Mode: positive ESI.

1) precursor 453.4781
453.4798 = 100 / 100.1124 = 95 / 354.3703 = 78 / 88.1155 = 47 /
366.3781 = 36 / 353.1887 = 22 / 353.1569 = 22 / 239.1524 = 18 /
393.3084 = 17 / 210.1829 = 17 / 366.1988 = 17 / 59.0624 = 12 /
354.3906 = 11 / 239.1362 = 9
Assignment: Low-mass fragments fit 100.1124 C6H14N+. Formula: undetermined. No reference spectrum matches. Elutes at 5.0 min.

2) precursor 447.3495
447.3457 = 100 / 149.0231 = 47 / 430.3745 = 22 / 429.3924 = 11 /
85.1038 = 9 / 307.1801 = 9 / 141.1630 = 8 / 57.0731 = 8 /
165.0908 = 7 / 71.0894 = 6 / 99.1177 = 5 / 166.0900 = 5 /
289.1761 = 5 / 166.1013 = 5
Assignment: Ion formula probably C28H47O4+. A better scan would help confirm this. Elutes at 5.3 min.

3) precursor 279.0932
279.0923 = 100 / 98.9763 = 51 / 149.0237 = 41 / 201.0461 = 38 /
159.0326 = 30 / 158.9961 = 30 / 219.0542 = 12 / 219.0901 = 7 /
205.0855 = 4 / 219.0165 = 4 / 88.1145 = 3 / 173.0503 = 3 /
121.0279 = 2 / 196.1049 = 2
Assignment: Ion formula C18H16OP+; adduct and structure open. Much of the strong signal is not assigned to this ion. Elutes at 5.0 min.

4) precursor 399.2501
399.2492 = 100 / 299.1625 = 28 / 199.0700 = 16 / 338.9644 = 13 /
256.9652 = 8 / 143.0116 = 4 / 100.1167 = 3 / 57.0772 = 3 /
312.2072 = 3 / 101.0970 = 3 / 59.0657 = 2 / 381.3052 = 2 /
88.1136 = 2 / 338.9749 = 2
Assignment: Tri(butoxyethyl)phosphate, CCCCOCCOP(=O)(OCCOCCCC)OCCOCCCC or a close isomer (C18H39O7P, [M+H]+). Elutes at 5.0 min.

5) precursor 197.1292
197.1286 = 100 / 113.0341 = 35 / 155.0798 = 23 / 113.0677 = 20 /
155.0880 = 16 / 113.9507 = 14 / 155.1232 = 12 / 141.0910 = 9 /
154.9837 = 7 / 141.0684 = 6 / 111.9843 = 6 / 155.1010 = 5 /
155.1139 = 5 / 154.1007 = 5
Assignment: Ion formula probably C10H17N2O2+. A better scan would help confirm this. Elutes at 5.1 min.

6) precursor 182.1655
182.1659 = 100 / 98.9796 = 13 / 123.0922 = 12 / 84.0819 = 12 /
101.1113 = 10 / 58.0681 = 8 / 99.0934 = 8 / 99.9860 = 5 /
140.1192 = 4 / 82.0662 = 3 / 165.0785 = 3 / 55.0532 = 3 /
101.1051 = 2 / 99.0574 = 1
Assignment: Ion formula probably C10H20N3+. A better scan would help confirm this. Elutes at 5.0 min.

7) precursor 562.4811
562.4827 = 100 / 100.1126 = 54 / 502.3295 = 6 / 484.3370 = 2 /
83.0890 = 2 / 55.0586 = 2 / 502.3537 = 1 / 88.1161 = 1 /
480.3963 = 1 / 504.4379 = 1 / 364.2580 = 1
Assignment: Low-mass fragments fit 100.1126 C6H14N+. Candidate ion formulas, none certain: C35H64NO4+, score 0.33. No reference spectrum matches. Elutes at 5.0 min.

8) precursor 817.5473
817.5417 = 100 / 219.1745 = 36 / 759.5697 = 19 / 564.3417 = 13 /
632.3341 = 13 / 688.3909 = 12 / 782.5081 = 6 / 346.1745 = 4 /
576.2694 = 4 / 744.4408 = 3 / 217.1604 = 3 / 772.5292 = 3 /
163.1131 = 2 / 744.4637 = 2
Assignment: C48H73N4O7+; most likely C48H69N3O7 as [M+NH4]+. No structure assigned. Elutes at 5.3 min.
Candidates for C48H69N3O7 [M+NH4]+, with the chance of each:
- CC(C)(C)c1cc(Cn2c(=O)n(Cc3cc(C(C)(C)C)c(O)c(C(C)(C)C)c3)c(=O)n(C(O)c3cc(C(C)(C)C)c(O)c(C(C)(C)C)c3)c2=O)cc(C(C)(C)C)c1O (in silico) (12%)
- CC(C)(C)c1cc(Cn2c(=O)n(Cc3cc(C(C)(C)C)c(O)c(C(C)(C)C)c3)c(=O)n(Cc3cc(C(C)(C)C)c(O)c(C(C)(C)CO)c3)c2=O)cc(C(C)(C)C)c1O (in silico) (4%)
- not listed (84%)
Peak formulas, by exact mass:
- 817.5417 = C48H73N4O7+ (precursor)
- 782.5081 = C48H68N3O6+ (loss of H2O + NH3)
- 772.5292 = C47H70N3O6+ (loss of CH3NO)
- 632.3341 = C36H46N3O7+ (loss of C12H27N)
- 576.2694 = C32H38N3O7+
- 564.3417 = C33H46N3O5+
- 346.1745 = C18H24N3O4+
- 219.1745 = C15H23O+

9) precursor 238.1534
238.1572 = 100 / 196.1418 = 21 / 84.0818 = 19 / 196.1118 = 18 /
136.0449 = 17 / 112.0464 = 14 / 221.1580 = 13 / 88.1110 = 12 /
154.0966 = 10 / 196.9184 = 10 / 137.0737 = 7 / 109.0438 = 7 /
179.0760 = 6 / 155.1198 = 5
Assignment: Low-mass fragments fit 84.0818 C5H10N+. Possible markers: 84.0818 (lysine or pipecolate immonium). Formula: undetermined. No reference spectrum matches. Elutes at 5.0 min.

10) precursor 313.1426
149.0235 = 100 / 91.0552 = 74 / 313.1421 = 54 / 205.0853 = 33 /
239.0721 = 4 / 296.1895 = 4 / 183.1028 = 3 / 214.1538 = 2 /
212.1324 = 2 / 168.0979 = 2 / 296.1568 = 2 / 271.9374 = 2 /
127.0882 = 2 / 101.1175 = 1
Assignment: Likely Benzyl butyl phthalate, CCCCOC(=O)c1ccccc1C(=O)OCc1ccccc1 or a close isomer (C19H20O4, [M+H]+). Elutes at 5.0 min.
Candidates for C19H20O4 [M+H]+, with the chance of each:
- Benzyl butyl phthalate, CCCCOC(=O)c1ccccc1C(=O)OCc1ccccc1 (45%)
- not listed (55%)
Peak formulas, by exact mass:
- 313.1421 = C19H21O4+ (precursor)
- 205.0853 = C12H13O3+ (loss of C7H8O)
- 149.0235 = C8H5O3+ (loss of C11H16O)
- 91.0552 = C7H7+

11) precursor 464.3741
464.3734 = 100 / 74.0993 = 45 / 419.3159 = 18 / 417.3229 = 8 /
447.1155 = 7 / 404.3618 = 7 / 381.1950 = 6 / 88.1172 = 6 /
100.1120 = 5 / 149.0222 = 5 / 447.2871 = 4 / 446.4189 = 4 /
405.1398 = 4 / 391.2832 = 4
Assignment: Ion formula probably C28H50NO4+. A better scan would help confirm this. Elutes at 5.0 min.

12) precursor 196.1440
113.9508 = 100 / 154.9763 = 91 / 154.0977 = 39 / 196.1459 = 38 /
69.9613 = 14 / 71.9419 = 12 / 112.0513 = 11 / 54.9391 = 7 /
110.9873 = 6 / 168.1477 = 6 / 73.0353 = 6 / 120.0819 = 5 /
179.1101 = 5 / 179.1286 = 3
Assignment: Ion formula probably C10H18N3O+. This ion alone may not settle the call. Much of the strong signal is not assigned to this ion. Elutes at 5.1 min.

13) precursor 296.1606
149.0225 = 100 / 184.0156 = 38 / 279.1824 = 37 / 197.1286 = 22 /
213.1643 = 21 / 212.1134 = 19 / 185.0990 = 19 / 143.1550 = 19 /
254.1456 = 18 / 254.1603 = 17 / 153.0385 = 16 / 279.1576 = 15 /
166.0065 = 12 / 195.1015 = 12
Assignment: Low-mass fragments fit 143.1550 C8H19N2+. Formula: undetermined. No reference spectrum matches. Elutes at 5.0 min.

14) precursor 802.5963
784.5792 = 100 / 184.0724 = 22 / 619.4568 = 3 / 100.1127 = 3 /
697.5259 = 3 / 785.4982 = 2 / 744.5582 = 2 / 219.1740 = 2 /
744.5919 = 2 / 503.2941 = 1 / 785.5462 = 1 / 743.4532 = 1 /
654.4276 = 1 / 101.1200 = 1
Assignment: Ion formula probably C44H85NO9P+. A better scan would help confirm this. Elutes at 5.1 min.

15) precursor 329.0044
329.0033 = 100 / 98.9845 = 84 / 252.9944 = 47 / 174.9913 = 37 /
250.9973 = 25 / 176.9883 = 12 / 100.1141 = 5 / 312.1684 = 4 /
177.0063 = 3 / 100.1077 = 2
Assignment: Ion formula probably C9H19Cl3O4P+. What was isolated is the M+2 isotope of that ion. Elutes at 5.0 min.

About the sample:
Species: Homo sapiens
Study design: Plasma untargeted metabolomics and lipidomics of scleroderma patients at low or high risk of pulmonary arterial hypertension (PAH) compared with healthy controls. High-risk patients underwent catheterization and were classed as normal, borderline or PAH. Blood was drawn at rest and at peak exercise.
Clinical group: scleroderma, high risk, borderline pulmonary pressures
Treatment: rest
Material: plasma
Method: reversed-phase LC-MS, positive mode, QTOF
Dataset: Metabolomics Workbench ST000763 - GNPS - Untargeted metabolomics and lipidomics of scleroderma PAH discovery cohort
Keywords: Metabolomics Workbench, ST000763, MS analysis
